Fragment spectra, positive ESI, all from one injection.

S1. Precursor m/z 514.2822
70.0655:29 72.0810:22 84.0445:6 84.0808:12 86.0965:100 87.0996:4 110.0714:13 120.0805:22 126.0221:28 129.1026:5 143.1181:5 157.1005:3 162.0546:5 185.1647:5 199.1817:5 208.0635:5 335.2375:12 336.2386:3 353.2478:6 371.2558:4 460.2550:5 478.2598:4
C26H44NO7S+; most likely C26H43NO7S as [M+H]+. No structure assigned. Class: Steroids and steroid derivatives. A better scan would help confirm this. Confidence 0.85. tR 3.5 min.
Possible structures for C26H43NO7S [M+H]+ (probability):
  0.16 7-oxo-taurodeoxycholate, CC(CCC(=O)NCCS(=O)(=O)O)C1CCC2C3C(=O)CC4CC(O)CCC4(C)C3CC(O)C12C
  0.03 CC(CCC(=O)NCCS(=O)(=O)O)C1CCC2C3C(=O)C(O)C4CC(O)CCC4(C)C3CCC12C (in silico)
  0.03 CC(CCC(=O)NCCS(=O)(=O)O)C1CC(O)C2=C3CCC4CC(O)CCC4(C)C3CC(O)C21C (in silico)
  0.78 not listed
Fragment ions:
  70.0655 C4H8N+
  72.0810 C4H10N+
  84.0445 C4H6NO+
  84.0808 C5H10N+
  86.0965 C5H12N+
  120.0805 C8H10N+
  126.0221 C2H8NO3S+
  162.0546 C9H8NO2+
  208.0635 C7H14NO4S+
  335.2375 C24H31O+
  353.2478 C24H33O2+

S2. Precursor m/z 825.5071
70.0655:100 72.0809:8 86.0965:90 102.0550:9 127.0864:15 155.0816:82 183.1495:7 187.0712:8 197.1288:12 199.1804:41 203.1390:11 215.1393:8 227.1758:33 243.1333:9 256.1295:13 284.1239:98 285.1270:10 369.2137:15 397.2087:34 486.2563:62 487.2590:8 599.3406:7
Ion formula probably C39H69N8O11+. Confidence 0.77. tR 3.6 min.
Fragment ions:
  70.0655 C4H8N+
  72.0809 C4H10N+
  86.0965 C5H12N+
  102.0550 C4H8NO2+
  127.0864 C6H11N2O+
  155.0816 C7H11N2O2+
  183.1495 C10H19N2O+
  187.0712 C7H11N2O4+
  197.1288 C10H17N2O2+
  199.1804 C11H23N2O+
  203.1390 C9H19N2O3+
  215.1393 C10H19N2O3+
  227.1758 C12H23N2O2+
  243.1333 C11H19N2O4+
  284.1239 C12H18N3O5+
  486.2563 C21H36N5O8+

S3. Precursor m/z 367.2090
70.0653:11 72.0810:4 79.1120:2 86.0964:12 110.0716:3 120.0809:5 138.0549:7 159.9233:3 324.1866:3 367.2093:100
Fragments with one fitting formula: 138.0549 C7H8NO2+, 120.0809 C8H10N+, 86.0964 C5H12N+, 72.0810 C4H10N+, 70.0653 C4H8N+. Commonly read as 120.0809 (phenylalanine immonium), 86.0964 (leucine or isoleucine immonium), 70.0653 (proline immonium), though other structures fit. Formula: undetermined. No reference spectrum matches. tR 3.5 min.

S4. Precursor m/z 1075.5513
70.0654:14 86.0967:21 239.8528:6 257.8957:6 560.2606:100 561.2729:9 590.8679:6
Fragments with one fitting formula: 86.0967 C5H12N+, 70.0654 C4H8N+. Commonly read as 86.0967 (leucine or isoleucine immonium), though other structures fit. Formula: undetermined. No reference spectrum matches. tR 3.6 min.

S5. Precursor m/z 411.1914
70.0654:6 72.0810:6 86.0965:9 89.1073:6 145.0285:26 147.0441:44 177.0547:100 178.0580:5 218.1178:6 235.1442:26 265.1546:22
[M+H]+ of C23H26N2O5, probably COc1cc(C=CC(=O)NCCCCNC(=O)C=Cc2ccc(O)cc2)ccc1O. Class: Cinnamic acids and derivatives. Confidence 0.72. tR 3.6 min.
Possible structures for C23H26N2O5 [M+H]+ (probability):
  0.72 COc1cc(C=CC(=O)NCCCCNC(=O)C=Cc2ccc(O)cc2)ccc1O
  0.04 Coumaroyl feruloylputrescine, COc1cc(C=CC(=O)N(CCCCN)C(=O)C=Cc2ccc(O)cc2)ccc1O
  0.24 not listed
Fragment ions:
  70.0654 C4H8N+
  72.0810 C4H10N+
  86.0965 C5H12N+
  89.1073 C4H13N2+
  145.0285 C9H5O2+
  147.0441 C9H7O2+ coumaroyl acylium
  177.0547 C10H9O3+ feruloyl acylium
  218.1178 C13H16NO2+
  235.1442 C13H19N2O2+
  265.1546 C14H21N2O3+

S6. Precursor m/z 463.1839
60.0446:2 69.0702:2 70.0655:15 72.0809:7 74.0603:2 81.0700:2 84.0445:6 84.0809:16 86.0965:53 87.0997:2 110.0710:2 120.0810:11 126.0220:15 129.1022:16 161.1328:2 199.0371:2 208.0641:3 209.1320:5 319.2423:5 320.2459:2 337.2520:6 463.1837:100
[M+Na]+ of C24H28N2O6; best candidate, uncertain: Diferuloyl putrescine, COc1cc(C=CC(=O)NCCCCNC(=O)C=Cc2ccc(O)c(OC)c2)ccc1O. Class: Cinnamic acids and derivatives. Confidence 0.64. tR 3.4 min.
Possible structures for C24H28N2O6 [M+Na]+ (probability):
  0.64 Diferuloyl putrescine, COc1cc(C=CC(=O)NCCCCNC(=O)C=Cc2ccc(O)c(OC)c2)ccc1O
  0.05 COc1ccc(C=CC(=O)NCCCCNC(=O)C=Cc2ccc(OC)c(O)c2)cc1O
  0.31 not listed
Fragment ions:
  70.0655 C4H8N+
  72.0809 C4H10N+
  74.0603 C3H8NO+
  84.0445 C4H6NO+
  84.0809 C5H10N+
  86.0965 C5H12N+
  120.0810 C8H10N+
  199.0371 C10H8NaO3+
  209.1320 C16H17+
  463.1837 precursor

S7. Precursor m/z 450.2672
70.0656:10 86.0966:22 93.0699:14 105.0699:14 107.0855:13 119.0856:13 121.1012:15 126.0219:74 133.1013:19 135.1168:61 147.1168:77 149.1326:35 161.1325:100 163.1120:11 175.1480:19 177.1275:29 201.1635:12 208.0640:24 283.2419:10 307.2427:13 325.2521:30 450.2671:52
[M+H-2H2O]+ of C25H43NO6S; a weak lead is CC(CC(=O)NCCS(=O)(=O)O)C1CCC2C3C(O)CC4CC(O)CCC4(C)C3CCC12C or something close to it. Class: Steroids and steroid derivatives. Confidence 0.68. tR 3.6 min.
Fragment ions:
  70.0656 C4H8N+
  86.0966 C5H12N+
  93.0699 C7H9+
  105.0699 C8H9+
  107.0855 C8H11+
  119.0856 C9H11+
  121.1012 C9H13+
  126.0219 C2H8NO3S+
  133.1013 C10H13+
  135.1168 C10H15+
  147.1168 C11H15+
  149.1326 C11H17+
  161.1325 C12H17+
  163.1120 C11H15O+
  175.1480 C13H19+
  177.1275 C12H17O+
  201.1635 C15H21+
  208.0640 C7H14NO4S+
  283.2419 C21H31+
  307.2427 C23H31+
  325.2521 C23H33O+
  450.2671 precursor

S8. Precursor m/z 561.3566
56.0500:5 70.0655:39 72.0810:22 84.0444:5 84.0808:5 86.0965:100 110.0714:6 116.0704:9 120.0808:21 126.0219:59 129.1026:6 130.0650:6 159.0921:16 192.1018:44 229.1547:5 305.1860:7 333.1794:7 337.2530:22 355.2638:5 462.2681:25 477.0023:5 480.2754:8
Fragments with one fitting formula: 159.0921 C10H11N2+, 130.0650 C9H8N+, 120.0808 C8H10N+, 116.0704 C5H10NO2+, 110.0714 C5H8N3+, 86.0965 C5H12N+, 72.0810 C4H10N+, 70.0655 C4H8N+, 56.0500 C3H6N+. Commonly read as 159.0921 (tryptophan immonium), 120.0808 (phenylalanine immonium), 86.0965 (leucine or isoleucine immonium), though other structures fit. Formula: undetermined. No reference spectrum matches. tR 3.6 min.

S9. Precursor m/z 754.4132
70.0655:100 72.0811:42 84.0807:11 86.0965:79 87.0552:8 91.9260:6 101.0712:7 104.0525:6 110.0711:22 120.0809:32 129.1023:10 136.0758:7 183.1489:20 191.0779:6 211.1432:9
Ion formula probably C36H57N7NaO9+. This ion alone may not settle the call. Confidence 0.72. tR 3.5 min.
Fragment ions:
  70.0655 C4H8N+
  72.0811 C4H10N+
  84.0807 C5H10N+
  86.0965 C5H12N+
  87.0552 C3H7N2O+
  101.0712 C4H9N2O+
  110.0711 C5H8N3+
  120.0809 C8H10N+
  136.0758 C8H10NO+
  183.1489 C10H19N2O+
  191.0779 C5H11N4O4+

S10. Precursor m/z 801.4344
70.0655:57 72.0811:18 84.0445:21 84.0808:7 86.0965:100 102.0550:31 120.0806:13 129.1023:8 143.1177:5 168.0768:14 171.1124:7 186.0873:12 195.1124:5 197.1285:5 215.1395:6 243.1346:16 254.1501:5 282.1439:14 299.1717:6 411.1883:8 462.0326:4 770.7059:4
Fragments with one fitting formula: 168.0768 C7H10N3O2+, 120.0806 C8H10N+, 102.0550 C4H8NO2+, 86.0965 C5H12N+, 84.0808 C5H10N+, 84.0445 C4H6NO+, 72.0811 C4H10N+, 70.0655 C4H8N+. Commonly read as 86.0965 (leucine or isoleucine immonium), 84.0445 (glutamate or glutamine fragment), 70.0655 (proline immonium), though other structures fit. Formula: undetermined. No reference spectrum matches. tR 3.5 min.

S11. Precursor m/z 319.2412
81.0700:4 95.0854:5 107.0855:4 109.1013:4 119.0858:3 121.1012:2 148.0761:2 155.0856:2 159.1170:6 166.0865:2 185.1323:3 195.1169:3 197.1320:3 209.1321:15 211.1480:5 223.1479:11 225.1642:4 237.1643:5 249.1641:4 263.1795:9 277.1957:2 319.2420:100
Ion formula probably C24H31+. Confidence 0.77. tR 3.6 min.
Fragment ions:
  81.0700 C6H9+
  95.0854 C7H11+
  107.0855 C8H11+
  109.1013 C8H13+
  119.0858 C9H11+
  121.1012 C9H13+
  155.0856 C12H11+
  159.1170 C12H15+
  185.1323 C14H17+
  195.1169 C15H15+
  197.1320 C15H17+
  209.1321 C16H17+
  211.1480 C16H19+
  223.1479 C17H19+ loss of C7H12
  225.1642 C17H21+ loss of C7H10
  237.1643 C18H21+ loss of C6H10
  249.1641 C19H21+ loss of C5H10
  263.1795 C20H23+ loss of C4H8
  277.1957 C21H25+ loss of C3H6
  319.2420 precursor

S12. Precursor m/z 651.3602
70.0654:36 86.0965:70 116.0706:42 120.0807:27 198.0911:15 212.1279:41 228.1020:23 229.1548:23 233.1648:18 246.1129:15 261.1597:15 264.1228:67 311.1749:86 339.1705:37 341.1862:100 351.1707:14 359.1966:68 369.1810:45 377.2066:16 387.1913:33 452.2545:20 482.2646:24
Ion formula probably C32H51N4O10+. Confidence 0.64. tR 3.4 min.
Fragment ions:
  70.0654 C4H8N+
  86.0965 C5H12N+
  116.0706 C5H10NO2+
  120.0807 C8H10N+
  198.0911 C13H12NO+
  212.1279 C11H18NO3+
  228.1020 C14H14NO2+
  229.1548 C11H21N2O3+
  233.1648 C14H21N2O+
  246.1129 C14H16NO3+
  261.1597 C15H21N2O2+
  264.1228 C14H18NO4+
  311.1749 C19H23N2O2+
  339.1705 C20H23N2O3+
  341.1862 C20H25N2O3+
  351.1707 C21H23N2O3+
  359.1966 C20H27N2O4+
  369.1810 C21H25N2O4+
  377.2066 C20H29N2O5+
  387.1913 C21H27N2O5+
  452.2545 C28H36O5+•
  482.2646 C29H38O6+•

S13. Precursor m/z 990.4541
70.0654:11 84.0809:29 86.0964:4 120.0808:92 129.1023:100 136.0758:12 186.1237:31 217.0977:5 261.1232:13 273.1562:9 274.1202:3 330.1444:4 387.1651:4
Fragments with one fitting formula: 136.0758 C8H10NO+, 120.0808 C8H10N+, 84.0809 C5H10N+, 70.0654 C4H8N+. Commonly read as 120.0808 (phenylalanine immonium), 84.0809 (lysine or pipecolate immonium), though other structures fit. Formula: undetermined. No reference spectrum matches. tR 3.4 min.

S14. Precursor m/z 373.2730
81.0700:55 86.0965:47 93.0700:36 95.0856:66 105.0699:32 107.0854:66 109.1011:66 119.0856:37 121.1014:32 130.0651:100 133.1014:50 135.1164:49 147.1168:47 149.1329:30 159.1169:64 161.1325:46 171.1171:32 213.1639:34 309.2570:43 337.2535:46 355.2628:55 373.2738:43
Losses from the precursor: H2O to 355.2628, CH2O2 + H2O to 309.2570. Fragments with one fitting formula: 171.1171 C13H15+, 161.1325 C12H17+, 159.1169 C12H15+, 149.1329 C11H17+, 147.1168 C11H15+, 135.1164 C10H15+, 133.1014 C10H13+, 130.0651 C9H8N+, 121.1014 C9H13+, 119.0856 C9H11+, 109.1011 C8H13+, 107.0854 C8H11+, 105.0699 C8H9+, 95.0856 C7H11+, 93.0700 C7H9+, 86.0965 C5H12N+, 81.0700 C6H9+. Commonly read as 130.0651 (indole methylene), 86.0965 (leucine or isoleucine immonium), though other structures fit. Formula: undetermined. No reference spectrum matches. tR 3.6 min.

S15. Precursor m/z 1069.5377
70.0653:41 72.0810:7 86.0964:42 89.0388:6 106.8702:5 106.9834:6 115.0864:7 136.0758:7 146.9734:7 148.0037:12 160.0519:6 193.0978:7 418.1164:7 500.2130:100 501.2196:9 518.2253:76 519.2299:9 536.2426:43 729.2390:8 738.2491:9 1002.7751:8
Fragments with one fitting formula: 136.0758 C8H10NO+, 115.0864 C5H11N2O+, 89.0388 C7H5+, 86.0964 C5H12N+, 72.0810 C4H10N+, 70.0653 C4H8N+. Commonly read as 86.0964 (leucine or isoleucine immonium), 70.0653 (proline immonium), though other structures fit. Formula: undetermined. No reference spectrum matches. tR 3.6 min.

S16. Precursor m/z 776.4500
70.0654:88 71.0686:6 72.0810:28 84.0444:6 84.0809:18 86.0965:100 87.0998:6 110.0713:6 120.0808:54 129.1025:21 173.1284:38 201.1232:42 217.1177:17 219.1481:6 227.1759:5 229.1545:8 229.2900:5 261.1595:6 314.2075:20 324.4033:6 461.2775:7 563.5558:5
Ion formula probably C36H63N7NaO10+. This ion alone may not settle the call. Confidence 0.61. tR 3.6 min.
Fragment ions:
  70.0654 C4H8N+
  72.0810 C4H10N+
  84.0444 C4H6NO+
  84.0809 C5H10N+
  86.0965 C5H12N+
  110.0713 C5H8N3+
  120.0808 C8H10N+
  173.1284 C8H17N2O2+
  201.1232 C9H17N2O3+
  227.1759 C12H23N2O2+
  229.1545 C11H21N2O3+
  261.1595 C15H21N2O2+

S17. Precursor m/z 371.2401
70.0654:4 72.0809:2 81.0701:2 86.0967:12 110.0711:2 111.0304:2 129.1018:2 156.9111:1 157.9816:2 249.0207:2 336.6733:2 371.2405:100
Fragments with one fitting formula: 110.0711 C5H8N3+, 86.0967 C5H12N+, 81.0701 C6H9+, 72.0809 C4H10N+, 70.0654 C4H8N+. Commonly read as 110.0711 (histidine immonium), 86.0967 (leucine or isoleucine immonium), 70.0654 (proline immonium), though other structures fit. Formula candidates: C16H31N6O4+ (71% of fragment height). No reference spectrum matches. tR 3.5 min.

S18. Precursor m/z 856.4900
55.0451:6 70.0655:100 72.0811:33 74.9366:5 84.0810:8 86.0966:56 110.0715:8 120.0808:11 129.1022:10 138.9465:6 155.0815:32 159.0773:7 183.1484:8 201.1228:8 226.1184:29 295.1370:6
Fragments with one fitting formula: 155.0815 C7H11N2O2+, 120.0808 C8H10N+, 110.0715 C5H8N3+, 86.0966 C5H12N+, 84.0810 C5H10N+, 72.0811 C4H10N+, 70.0655 C4H8N+. Commonly read as 86.0966 (leucine or isoleucine immonium), 70.0655 (proline immonium), though other structures fit. Formula: undetermined. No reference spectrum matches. tR 3.6 min.

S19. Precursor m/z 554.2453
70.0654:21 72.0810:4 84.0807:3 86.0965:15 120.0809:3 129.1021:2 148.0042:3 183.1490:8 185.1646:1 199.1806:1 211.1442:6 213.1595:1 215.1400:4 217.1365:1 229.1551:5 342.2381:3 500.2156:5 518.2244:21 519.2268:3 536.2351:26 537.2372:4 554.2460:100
Losses from the precursor: H2O to 536.2351, 2 H2O to 518.2244, 3 H2O to 500.2156. Fragments with one fitting formula: 120.0809 C8H10N+, 86.0965 C5H12N+, 84.0807 C5H10N+, 72.0810 C4H10N+, 70.0654 C4H8N+. Commonly read as 86.0965 (leucine or isoleucine immonium), 70.0654 (proline immonium), though other structures fit. Formula: undetermined. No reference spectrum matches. tR 3.6 min.

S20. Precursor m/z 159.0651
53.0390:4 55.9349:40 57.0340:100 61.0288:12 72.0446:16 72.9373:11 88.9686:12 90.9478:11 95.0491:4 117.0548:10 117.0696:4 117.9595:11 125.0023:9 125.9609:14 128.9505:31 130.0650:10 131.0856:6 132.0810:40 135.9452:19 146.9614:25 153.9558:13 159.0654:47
Ion formula probably C7H11O4+. tR 3.5 min.

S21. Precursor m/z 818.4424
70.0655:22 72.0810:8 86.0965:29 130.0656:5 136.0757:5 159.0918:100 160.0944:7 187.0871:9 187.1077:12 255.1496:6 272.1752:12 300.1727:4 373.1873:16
Ion formula probably C38H60N9O11+. Confidence 0.53. tR 3.4 min.
Fragment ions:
  70.0655 C4H8N+
  72.0810 C4H10N+
  86.0965 C5H12N+
  130.0656 C9H8N+
  136.0757 C8H10NO+
  159.0918 C10H11N2+
  187.0871 C11H11N2O+
  187.1077 C8H15N2O3+
  255.1496 C16H19N2O+
  272.1752 C16H22N3O+

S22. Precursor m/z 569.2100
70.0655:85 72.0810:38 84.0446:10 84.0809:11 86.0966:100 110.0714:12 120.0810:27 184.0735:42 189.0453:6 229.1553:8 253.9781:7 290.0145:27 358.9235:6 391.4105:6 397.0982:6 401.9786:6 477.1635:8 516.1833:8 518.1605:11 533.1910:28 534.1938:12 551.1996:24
Losses from the precursor: H2O to 551.1996, 2 H2O to 533.1910. Formula candidates: C27H34N2NaO10+ (86% of fragment height); C25H29N8O8+ (86% of fragment height). Top candidate: [M+Na]+ of C27H34N2O10. Assuming C27H34N2NaO10+: assigned ions: 551.1996 C27H32N2NaO9+, 516.1833 C24H31NNaO10+, 477.1635 C24H26N2NaO7+, 290.0145 C9H8NO10+, 184.0735 C10H11NNaO+, 120.0810 C8H10N+, 86.0966 C5H12N+, 84.0809 C5H10N+, 84.0446 C4H6NO+, 72.0810 C4H10N+, 70.0655 C4H8N+. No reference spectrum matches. tR 3.6 min.

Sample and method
Species: Mus musculus
Acquired on: Q Exactive
Run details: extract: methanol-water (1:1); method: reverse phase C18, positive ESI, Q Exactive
Data set: ABX 3D Mouse Plates 1-16
